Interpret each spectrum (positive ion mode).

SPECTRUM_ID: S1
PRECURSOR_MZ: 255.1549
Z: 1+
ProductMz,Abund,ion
56.050,724,C3H6N+
84.081,510,C5H10N+
104.071,654,C4H10NO2+
105.073,429,
122.081,723,C4H12NO3+
123.085,722,
134.081,684,C5H12NO3+
135.085,999,
165.955,311,
252.236,297,
$$$$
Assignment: Likely formula C9H22N2O6 ([M+H]+, ion C9H23N2O6+). This scan alone may not settle the call. Estimated probability 0.91. It comes off at 15.0 min. Energy setting: 50.
Ranked candidates for C9H22N2O6 [M+H]+: 0.19 OCC(CO)(CO)NCNC(CO)(CO)CO (in silico); 0.81 something else

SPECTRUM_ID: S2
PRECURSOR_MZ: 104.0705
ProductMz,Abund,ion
56.049,999,C3H6N+
57.034,78,C3H5O+
58.065,118,C3H8N+
61.011,628,
74.060,50,C3H8NO+
87.044,44,C4H7O2+
87.100,66,
104.071,100,C4H10NO2+ (precursor)
$$$$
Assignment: Likely formula C4H9NO2 ([M+H]+, ion C4H10NO2+). Estimated probability 0.86. It comes off at 15.0 min. Energy setting: 50.
Ranked candidates for C4H9NO2 [M+H]+: 0.11 (3-aminooxetan-3-yl)methanol, NC1(CO)COC1; 0.89 something else

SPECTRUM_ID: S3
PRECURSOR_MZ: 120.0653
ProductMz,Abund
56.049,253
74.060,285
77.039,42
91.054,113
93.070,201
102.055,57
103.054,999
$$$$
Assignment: The ion is C4H10NO3+. It comes off at 15.0 min. Energy setting: 50.

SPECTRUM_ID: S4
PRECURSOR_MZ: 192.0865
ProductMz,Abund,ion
56.050,842,C3H6N+
88.039,990,C3H6NO2+
124.039,586,C6H6NO2+
138.850,643,
146.082,999,C6H12NO3+
$$$$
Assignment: Likely formula C7H13NO5 ([M+H]+, ion C7H14NO5+). Likely class: Carboxylic acids and derivatives. Estimated probability 0.78. It comes off at 15.1 min. Energy setting: 50.

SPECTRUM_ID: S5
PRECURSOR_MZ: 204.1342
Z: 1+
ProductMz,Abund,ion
84.081,999,C5H10N+
187.108,47,C8H15N2O3+
$$$$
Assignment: [M+H]+ of C8H17N3O3; a weak lead is lysylglycine, NCCCCC(N)C(=O)NCC(=O)O or something close to it. Estimated probability 0.67. It comes off at 15.1 min. Energy setting: 50.
Ranked candidates for C8H17N3O3 [M+H]+: 0.67 lysylglycine, NCCCCC(N)C(=O)NCC(=O)O; 0.33 something else

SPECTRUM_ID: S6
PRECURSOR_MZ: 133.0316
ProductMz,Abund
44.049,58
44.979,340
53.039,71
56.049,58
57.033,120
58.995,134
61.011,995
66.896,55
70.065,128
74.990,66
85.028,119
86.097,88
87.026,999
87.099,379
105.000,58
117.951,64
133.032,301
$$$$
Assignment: Mass differences fit CH2O2 to 87.026. Fragments with one fitting formula: 85.028 C4H5O2+, 57.033 C3H5O+, 53.039 C4H5+. The spectrum may be mixed. It comes off at 15.1 min. Energy setting: 50.

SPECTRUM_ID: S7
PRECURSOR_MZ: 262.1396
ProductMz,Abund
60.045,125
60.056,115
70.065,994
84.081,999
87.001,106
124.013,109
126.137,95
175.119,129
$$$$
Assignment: Fragments with one fitting formula: 84.081 C5H10N+, 70.065 C4H8N+, 60.045 C2H6NO+. It comes off at 15.1 min. Energy setting: 50.

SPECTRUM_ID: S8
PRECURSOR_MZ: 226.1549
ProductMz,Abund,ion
70.065,644,C4H8N+
84.081,309,C5H10N+
92.113,162,
125.071,696,C6H9N2O+
154.074,225,C7H10N2O2+•
209.129,999,C11H17N2O2+
226.156,331,C11H20N3O2+ (precursor)
$$$$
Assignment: Likely formula C11H19N3O2 ([M+H]+, ion C11H20N3O2+). Estimated probability 0.82. The spectrum may be mixed. It comes off at 15.1 min. Energy setting: 50.
Ranked candidates for C11H19N3O2 [M+H]+: 0.30 NCCCCC1NC(=O)C2CCCN2C1=O; 0.70 something else

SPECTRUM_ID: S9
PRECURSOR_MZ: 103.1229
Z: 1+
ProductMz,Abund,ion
69.070,69,
86.096,999,C5H12N+
$$$$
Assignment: [M+H]+ of C5H14N2, probably Cadaverine, NCCCCCN. Estimated probability 0.86. It comes off at 15.1 min. Energy setting: 50.
Ranked candidates for C5H14N2 [M+H]+: 0.86 Cadaverine, NCCCCCN; 0.14 something else

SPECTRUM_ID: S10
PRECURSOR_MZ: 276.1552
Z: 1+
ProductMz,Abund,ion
84.081,999,C5H10N+
129.102,44,C6H13N2O+
$$$$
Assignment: [M+H]+ of C11H21N3O5; a weak lead is lysylglutamic acid, NCCCCC(N)C(=O)NC(CCC(=O)O)C(=O)O or something close to it. Estimated probability 0.54. It comes off at 15.1 min. Energy setting: 50.
Ranked candidates for C11H21N3O5 [M+H]+: 0.54 lysylglutamic acid, NCCCCC(N)C(=O)NC(CCC(=O)O)C(=O)O; 0.03 gamma-Glutamyllysine, NCCCCC(NC(=O)CCC(N)C(=O)O)C(=O)O; 0.43 something else

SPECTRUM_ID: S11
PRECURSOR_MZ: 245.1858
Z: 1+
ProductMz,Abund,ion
69.070,77,C5H9+
70.065,229,C4H8N+
84.081,81,C5H10N+
86.096,999,C5H12N+
120.080,64,C8H10N+
$$$$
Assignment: [M+H]+ of C12H24N2O3; a weak lead is H-Leu-Ile-OH, CCC(C)C(NC(=O)C(N)CC(C)C)C(=O)O or something close to it. Estimated probability 0.57. It comes off at 15.1 min. Energy setting: 50.

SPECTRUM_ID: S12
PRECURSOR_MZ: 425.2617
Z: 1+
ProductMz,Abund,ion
61.015,317,
70.065,999,C4H8N+
97.943,384,
110.071,661,C5H8N3+
118.922,323,
389.700,345,
$$$$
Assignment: [M+H]+ of C18H32N8O4; a weak lead is CCC(C)C(NC(=O)C(N)CCCN=C(N)N)C(=O)NC(Cc1cnc[nH]1)C(=O)O or something close to it. This scan alone may not settle the call. Estimated probability 0.52. It comes off at 15.1 min. Energy setting: 50.
Ranked candidates for C18H32N8O4 [M+H]+: 0.06 CCC(C)C(NC(=O)C(N)CCCN=C(N)N)C(=O)NC(Cc1cnc[nH]1)C(=O)O; 0.05 CC(C)CC(NC(=O)C(N)CCCN=C(N)N)C(=O)NC(Cc1cnc[nH]1)C(=O)O; 0.89 something else

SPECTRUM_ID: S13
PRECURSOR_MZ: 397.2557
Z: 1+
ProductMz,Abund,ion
83.060,46,C4H7N2+
84.081,497,C5H10N+
86.096,145,C5H12N+
95.060,56,C5H7N2+
110.071,999,C5H8N3+
129.102,373,C6H13N2O+
156.077,884,C6H10N3O2+
231.124,65,
$$$$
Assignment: [M+H]+ of C18H32N6O4; a weak lead is CC(C)CC(NC(=O)C(Cc1cnc[nH]1)NC(=O)C(N)CCCCN)C(=O)O or something close to it. Estimated probability 0.53. It comes off at 15.1 min. Energy setting: 50.

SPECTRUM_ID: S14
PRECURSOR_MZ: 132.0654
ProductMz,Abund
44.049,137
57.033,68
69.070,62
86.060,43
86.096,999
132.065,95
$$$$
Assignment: The ion is C5H10NO3+. Much of the strong signal is not assigned to this ion. The spectrum may be mixed. It comes off at 15.1 min. Energy setting: 50.

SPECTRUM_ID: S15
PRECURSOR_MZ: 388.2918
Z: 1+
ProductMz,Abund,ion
84.081,999,C5H10N+
85.084,253,
94.984,58,
129.102,440,C6H13N2O+
130.106,192,
208.090,51,
221.784,49,
$$$$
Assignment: Likely formula C18H37N5O4 ([M+H]+, ion C18H38N5O4+). Estimated probability 0.75. It comes off at 15.1 min. Energy setting: 50.
Ranked candidates for C18H37N5O4 [M+H]+: 0.06 Lys-Lys-Leu, CC(C)CC(NC(=O)C(CCCCN)NC(=O)C(N)CCCCN)C(=O)O; 0.04 lysylleucyllysine, CC(C)CC(NC(=O)C(N)CCCCN)C(=O)NC(CCCCN)C(=O)O; 0.03 lysylisoleucyllysine, CCC(C)C(NC(=O)C(N)CCCCN)C(=O)NC(CCCCN)C(=O)O; 0.87 something else

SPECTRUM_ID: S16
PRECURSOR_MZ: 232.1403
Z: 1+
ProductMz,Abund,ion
60.056,174,
70.065,999,C4H8N+
112.087,72,C5H10N3+
156.066,41,
172.108,58,C7H14N3O2+
173.092,71,C7H13N2O3+
215.114,80,C8H15N4O3+
232.140,97,C8H18N5O3+ (precursor)
$$$$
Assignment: [M+H]+ of C8H17N5O3; a weak lead is Arginylglycine, N=C(N)NCCCC(N)C(=O)NCC(=O)O or something close to it. Estimated probability 0.64. It comes off at 15.1 min. Energy setting: 50.
Ranked candidates for C8H17N5O3 [M+H]+: 0.64 Arginylglycine, N=C(N)NCCCC(N)C(=O)NCC(=O)O; 0.36 something else

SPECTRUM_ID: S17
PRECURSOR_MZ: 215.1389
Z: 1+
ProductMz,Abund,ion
70.065,999,C4H8N+
$$$$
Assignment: Likely H-Pro-Val-OH, CC(C)C(NC(=O)C1CCCN1)C(=O)O or a close isomer (C10H18N2O3, [M+H]+). Likely class: Carboxylic acids and derivatives. Estimated probability 0.78. It comes off at 15.1 min. Energy setting: 50.
Ranked candidates for C10H18N2O3 [M+H]+: 0.78 H-Pro-Val-OH, CC(C)C(NC(=O)C1CCCN1)C(=O)O; 0.22 something else

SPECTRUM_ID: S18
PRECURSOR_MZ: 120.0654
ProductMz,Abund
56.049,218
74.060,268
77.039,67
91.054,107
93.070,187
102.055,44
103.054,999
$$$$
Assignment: The ion is C4H10NO3+. The spectrum may be mixed. It comes off at 15.1 min. Energy setting: 50.

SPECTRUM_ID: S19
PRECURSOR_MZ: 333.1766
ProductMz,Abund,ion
56.049,79,C3H6N+
58.065,225,C3H8N+
72.082,72,C4H10N+
84.081,999,C5H10N+
91.054,478,C7H7+
92.058,199,
129.102,158,C6H13N2O+
131.042,73,
131.980,80,
133.167,71,
211.124,83,
241.272,159,
$$$$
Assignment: Likely formula C13H24N4O6 ([M+H]+, ion C13H25N4O6+). Estimated probability 0.82. The spectrum may be mixed. It comes off at 15.1 min. Energy setting: 50.

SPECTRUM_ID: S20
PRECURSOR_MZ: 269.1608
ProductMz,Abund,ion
110.071,999,C5H8N3+
131.107,123,C7H15O2+
156.077,263,C6H10N3O2+
218.797,129,
$$$$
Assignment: Likely Histidinyl-Isoleucine, CCC(C)C(NC(=O)C(N)Cc1c[nH]cn1)C(=O)O or a close isomer (C12H20N4O3, [M+H]+). Likely class: Carboxylic acids and derivatives. Estimated probability 0.70. It comes off at 15.1 min. Energy setting: 50.

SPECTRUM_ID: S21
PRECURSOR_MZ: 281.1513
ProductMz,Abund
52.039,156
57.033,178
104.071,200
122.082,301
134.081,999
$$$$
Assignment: Fragments with one fitting formula: 134.081 C5H12NO3+, 122.082 C4H12NO3+, 57.033 C3H5O+. It comes off at 15.1 min. Energy setting: 50.

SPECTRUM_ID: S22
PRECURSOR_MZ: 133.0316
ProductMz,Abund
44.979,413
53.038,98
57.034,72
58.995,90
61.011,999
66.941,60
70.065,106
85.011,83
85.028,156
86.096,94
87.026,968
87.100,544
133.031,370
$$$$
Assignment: Mass differences fit CH2O2 to 87.026, CH4S to 85.028. Fragments with one fitting formula: 85.028 C4H5O2+, 57.034 C3H5O+, 53.038 C4H5+. It comes off at 15.1 min. Energy setting: 50.

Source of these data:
Source: Escherichia coli
MS platform: Thermo Orbitrap Exploris 240
Material: culture supernatant
Strain: clinical isolate
Time: 2 h
Treatment: untreated growth control
Sample metadata: timepoint: 2h
Dataset: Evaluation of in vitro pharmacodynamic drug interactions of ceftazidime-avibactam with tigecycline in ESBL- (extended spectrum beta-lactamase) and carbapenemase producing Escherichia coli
